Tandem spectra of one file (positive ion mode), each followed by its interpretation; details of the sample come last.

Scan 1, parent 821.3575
strong (>30%): 821.3571 [C39H58NaO17+ precursor]
medium (5-30%): 659.3051 [C33H48NaO12+] 597.3065
weak (<5%): 641.2971 [C33H46NaO11+] 615.2294 542.2568 453.1709 251.1437 [C18H19O+] 169.8612 90.0324
Result: Ion formula probably C39H58NaO17+. It comes off at 5.2 min.

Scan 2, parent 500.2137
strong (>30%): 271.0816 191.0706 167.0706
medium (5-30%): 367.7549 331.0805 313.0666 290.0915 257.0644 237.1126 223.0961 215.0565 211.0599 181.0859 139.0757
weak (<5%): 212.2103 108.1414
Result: Formula: undetermined. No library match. It comes off at 5.6 min.

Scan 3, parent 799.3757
strong (>30%): 413.1820 [C20H29O9+] 251.1279 [C14H19O4+] 233.1174 [C14H17O3+] 215.1069 [C14H15O2+] 207.1380 [C13H19O2+] 205.1226 [C13H17O2+] 191.1067 [C12H15O2+] 189.1274 [C13H17O+] 187.1120 [C13H15O+] 173.0962 [C12H13O+] 143.0705 [C7H11O3+] 125.0601 [C7H9O2+]
medium (5-30%): 395.1705 [C20H27O8+] 377.1600 [C20H25O7+] 209.1175 [C12H17O3+] 163.1120 [C11H15O+] 151.0760 [C9H11O2+] 145.1012 [C11H13+]
Result: Ion formula probably C39H59O17+. Another ion of the same compound would help confirm this. It comes off at 5.2 min.

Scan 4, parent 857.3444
strong (>30%): 181.1225 [C11H17O2+] 163.1119 [C11H15O+]
medium (5-30%): 145.1017 [C11H13+] 135.1172 [C10H15+] 127.0393 [C6H7O3+] 121.1016 [C9H13+] 121.0652 [C8H9O+]
weak (<5%): 747.6132 107.0859 85.0290 [C4H5O2+]
Result: Ion formula probably C40H57O20+. It comes off at 5.4 min.

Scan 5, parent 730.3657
strong (>30%): 285.2213 [C20H29O+] 267.2109 [C20H27+]
medium (5-30%): 422.0970 393.2411 310.2075 309.2213 [C22H29O+] 231.0504 [C9H11O7+] 189.1276 [C13H17O+] 145.0500 [C6H9O4+] 127.0393 [C6H7O3+] 105.0187 [C3H5O4+] 85.0291 [C4H5O2+]
weak (<5%): 201.1271 [C14H17O+] 93.8583
Result: C35H56NO15+; most likely C35H52O15 as [M+NH4]+. No structure assigned. It comes off at 5.2 min.

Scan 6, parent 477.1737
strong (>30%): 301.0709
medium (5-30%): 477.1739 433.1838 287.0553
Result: Composition C22H30NaO10+; not identified further. A better scan would help confirm this. It comes off at 5.1 min.

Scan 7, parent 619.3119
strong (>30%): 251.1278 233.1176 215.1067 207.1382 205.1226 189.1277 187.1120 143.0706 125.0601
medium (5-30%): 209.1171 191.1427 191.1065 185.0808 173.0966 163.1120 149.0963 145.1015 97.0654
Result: Ranked ion formulas (unconfirmed): C33H47O11+, score 0.87. The first would be C33H46O11 as [M+H]+. Under C33H47O11+: fragments: 251.1278 C14H19O4+, 233.1176 C14H17O3+, 215.1067 C14H15O2+, 209.1171 C12H17O3+, 207.1382 C13H19O2+, 205.1226 C13H17O2+, 191.1427 C13H19O+, 191.1065 C12H15O2+, 189.1277 C13H17O+, 187.1120 C13H15O+, 185.0808 C9H13O4+, 173.0966 C12H13O+, 163.1120 C11H15O+, 149.0963 C10H13O+, 145.1015 C11H13+, 143.0706 C7H11O3+, 125.0601 C7H9O2+, 97.0654 C6H9O+. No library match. It comes off at 5.2 min.

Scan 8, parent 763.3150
strong (>30%): 763.3151 [C36H52NaO16+ precursor] 601.2625 [C30H42NaO11+]
medium (5-30%): 587.1192 539.2621 [C29H40NaO8+] 437.0509
weak (<5%): 583.2507 [C30H40NaO10+] 541.2379 539.3448 484.2065 435.1628 [C20H28NaO9+] 351.1405 203.0526 177.0545 [C10H9O3+]
Result: C36H52NaO16+; most likely C36H52O16 as [M+Na]+. No structure assigned. It comes off at 5.4 min.

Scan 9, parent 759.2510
strong (>30%): 451.1399 [C25H23O8+] 433.1287 [C25H21O7+]
medium (5-30%): 613.1902 [C31H33O13+] 595.1801 [C31H31O12+] 433.1889 [C23H29O8+] 405.1322 [C24H21O6+] 339.0499 [C18H11O7+] 325.1075 [C19H17O5+] 299.1282 [C18H19O4+] 281.1173 [C18H17O3+] 153.0184 [C7H5O4+] 85.0291 [C4H5O2+] 71.0498 [C4H7O+]
weak (<5%): 568.4052 472.6636 415.1171 [C25H19O6+] 307.0979 [C19H15O4+] 217.1878
Result: Ion formula probably C37H43O17+. It comes off at 5.1 min.

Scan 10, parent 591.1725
strong (>30%): 285.0759 [C16H13O5+]
medium (5-30%): 591.1774 [C28H31O14+ precursor] 529.2624 445.1130 [C22H21O10+]
weak (<5%): 447.2191
Result: C28H31O14+; most likely C28H30O14 as [M+H]+. No structure assigned. A better scan would help confirm this. It comes off at 5.6 min.

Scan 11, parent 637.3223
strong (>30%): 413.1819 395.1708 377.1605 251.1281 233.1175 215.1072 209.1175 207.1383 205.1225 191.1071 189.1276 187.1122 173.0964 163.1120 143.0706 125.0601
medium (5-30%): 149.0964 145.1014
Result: Ranked ion formulas (unconfirmed): C33H49O12+, score 0.73. The first would be C33H48O12 as [M+H]+. Under C33H49O12+: main product ions: 413.1819 C20H29O9+, 395.1708 C20H27O8+, 377.1605 C20H25O7+, 251.1281 C14H19O4+, 233.1175 C14H17O3+, 215.1072 C14H15O2+, 209.1175 C12H17O3+, 207.1383 C13H19O2+, 205.1225 C13H17O2+, 191.1071 C12H15O2+, 189.1276 C13H17O+, 187.1122 C13H15O+, 173.0964 C12H13O+, 163.1120 C11H15O+, 149.0964 C10H13O+, 145.1014 C11H13+, 143.0706 C7H11O3+, 125.0601 C7H9O2+. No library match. It comes off at 5.2 min.

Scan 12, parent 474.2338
strong (>30%): 181.1225 [C11H17O2+] 163.1119 [C11H15O+]
medium (5-30%): 145.1013 [C11H13+] 135.1171 [C10H15+] 127.0392 [C6H7O3+] 121.1015 [C9H13+] 121.0651 [C8H9O+]
weak (<5%): 145.0498 107.0860 105.0187 93.0705 85.0291
Result: C22H36NO10+; most likely C22H32O10 as [M+NH4]+. No structure assigned. It comes off at 5.4 min.

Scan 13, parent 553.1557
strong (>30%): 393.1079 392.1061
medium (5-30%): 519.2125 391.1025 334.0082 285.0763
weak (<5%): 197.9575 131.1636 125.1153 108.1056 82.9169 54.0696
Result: Ion formula probably C25H29O14+. A better scan would help confirm this. Much of the strong signal is not assigned to this ion. It comes off at 5.4 min.

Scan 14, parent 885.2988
strong (>30%): 285.0760 [C16H13O5+]
medium (5-30%): 593.1880 [C28H33O14+] 447.1306 [C22H23O10+] 85.0292 [C4H5O2+]
weak (<5%): 129.0552 [C6H9O3+] 71.0501
Result: Ion formula probably C40H53O22+. Another ion of the same compound would help confirm this. It comes off at 5.3 min.

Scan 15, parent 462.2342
strong (>30%): 462.2352 [C21H36NO10+ precursor] 169.1225 [C10H17O2+]
medium (5-30%): 430.2940 171.1380 [C10H19O2+] 151.1120 [C10H15O+] 145.0502 [C6H9O4+] 127.0393 [C6H7O3+] 85.0291 [C4H5O2+]
weak (<5%): 345.2769 324.3736 231.0516 196.8488 135.1170 87.0289
Result: Ion formula probably C21H36NO10+. It comes off at 5.3 min.

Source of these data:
Organism or sample type: Mentha x piperita
MS platform: Orbitrap Fusion
Sample: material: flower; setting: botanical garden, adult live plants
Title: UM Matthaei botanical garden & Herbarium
Tags: Plant peptides
